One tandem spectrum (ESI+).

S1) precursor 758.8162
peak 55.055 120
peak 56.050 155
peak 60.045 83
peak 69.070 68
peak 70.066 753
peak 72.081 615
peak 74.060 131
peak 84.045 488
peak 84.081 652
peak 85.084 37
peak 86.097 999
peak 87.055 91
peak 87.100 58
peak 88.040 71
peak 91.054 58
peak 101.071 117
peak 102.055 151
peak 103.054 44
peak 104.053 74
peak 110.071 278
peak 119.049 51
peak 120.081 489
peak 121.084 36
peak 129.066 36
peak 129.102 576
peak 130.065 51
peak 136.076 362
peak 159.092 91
Fragments with one fitting formula: 159.092 C10H11N2+, 136.076 C8H10NO+, 130.065 C9H8N+, 129.102 C6H13N2O+, 120.081 C8H10N+, 110.071 C5H8N3+, 102.055 C4H8NO2+, 101.071 C4H9N2O+, 91.054 C7H7+, 88.040 C3H6NO2+, 87.055 C3H7N2O+, 86.097 C5H12N+, 84.081 C5H10N+, 84.045 C4H6NO+, 74.060 C3H8NO+, 72.081 C4H10N+, 70.066 C4H8N+, 69.070 C5H9+, 60.045 C2H6NO+, 56.050 C3H6N+, 55.055 C4H7+. RT 273 s.

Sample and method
Organism or sample type: Mus musculus
MS platform: Q Exactive
Method: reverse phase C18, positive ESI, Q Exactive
Material: ileum
Extract: methanol-water (1:1)
Study: ABX 3D Mouse Plates 1-16
MassIVE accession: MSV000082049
